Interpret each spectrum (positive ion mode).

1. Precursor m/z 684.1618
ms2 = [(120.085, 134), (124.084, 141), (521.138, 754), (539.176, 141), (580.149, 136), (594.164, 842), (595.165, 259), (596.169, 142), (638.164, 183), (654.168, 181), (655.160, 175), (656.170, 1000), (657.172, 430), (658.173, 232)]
Precursor loses CO to 656.170. Formula: undetermined. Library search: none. tR 380 s.

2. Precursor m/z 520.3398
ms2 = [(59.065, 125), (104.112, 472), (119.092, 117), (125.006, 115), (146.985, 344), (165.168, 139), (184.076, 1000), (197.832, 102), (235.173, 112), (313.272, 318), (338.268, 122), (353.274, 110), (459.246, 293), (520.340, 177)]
Probably LPC 18:2, C26H50NO7P, as [M+H]+. tR 403 s.

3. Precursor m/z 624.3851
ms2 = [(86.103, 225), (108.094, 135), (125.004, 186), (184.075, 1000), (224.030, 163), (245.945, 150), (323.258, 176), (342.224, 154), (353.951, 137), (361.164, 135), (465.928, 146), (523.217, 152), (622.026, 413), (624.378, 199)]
Ion formula probably C30H59NO10P+. tR 461 s.

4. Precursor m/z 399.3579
ms2 = [(86.099, 72), (109.104, 95), (123.081, 81, "C8H11O+"), (137.105, 83), (153.096, 81), (210.089, 81), (288.896, 74), (296.294, 1000, "C19H38NO+ (loss of C4H9NO2)"), (297.296, 251), (298.300, 77), (303.070, 75), (311.199, 88), (360.163, 73), (379.308, 185)]
Ion C23H47N2O3+, likely [M+H]+ of C23H46N2O3; structure open. Class: Carboxylic acids and derivatives. tR 408 s.
Possible structures for C23H46N2O3 [M+H]+ (probability): pendecamaine, CCCCCCCCCCCCCCCC(=O)NCCC[N+](C)(C)CC(=O)[O-] 0.49; other 0.51

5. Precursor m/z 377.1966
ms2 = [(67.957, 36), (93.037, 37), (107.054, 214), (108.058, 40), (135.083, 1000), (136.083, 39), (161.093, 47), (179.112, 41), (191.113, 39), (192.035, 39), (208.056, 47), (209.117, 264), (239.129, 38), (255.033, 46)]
Ion formula probably C21H29O6+. This scan alone may not settle the call. Some main peaks are unassigned, so the spectrum may be mixed. tR 279 s.

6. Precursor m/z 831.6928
ms2 = [(76.936, 95), (105.869, 87), (142.952, 96, "C4O4P+"), (180.039, 83), (184.075, 1000, "C12H10NO+"), (185.079, 191), (191.044, 100, "C9H7N2O3+"), (210.123, 90), (249.154, 89), (345.246, 89), (526.255, 100), (647.467, 87), (700.433, 87), (831.697, 245, "C47H96N2O7P+ precursor")]
Tentatively the lipid SM 42:0;O4 (C47H97N2O8P, [M+H-H2O]+). tR 457 s.

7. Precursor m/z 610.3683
ms2 = [(118.005, 73), (184.075, 1000, "C12H10NO+"), (185.076, 146), (186.076, 67), (203.097, 68), (265.132, 65), (275.209, 71), (276.960, 65), (281.091, 68), (282.896, 72), (317.098, 73, "C10H22O9P+"), (419.220, 67, "C20H36O7P+ (loss of C9H21NO3)"), (551.279, 66), (555.158, 87)]
Tentatively the lipid PC 21:1;O2 (C29H56NO10P, [M+H]+). tR 424 s.

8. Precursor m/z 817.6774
ms2 = [(110.114, 100), (140.070, 107, "C7H10NO2+"), (149.084, 117), (169.112, 115), (184.076, 1000, "C12H10NO+"), (185.079, 394), (204.098, 113), (263.208, 97), (339.289, 102, "C21H39O3+"), (431.297, 94), (461.258, 102), (636.242, 92), (681.374, 115), (718.393, 96)]
Ion C46H94N2O7P+, likely [M+NH4]+ of C46H90NO7P; structure open. Class: Glycerophospholipids. tR 443 s.

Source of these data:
Organism or sample type: Mus musculus
Acquired on: maXis
Extract: methanol-water (1:1)
Genotype: germ free
Health: healthy
Method: extraction methanol-water (1:1); C18 positive ESI
Sex: female
Study: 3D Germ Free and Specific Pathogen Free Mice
Keywords: mouse
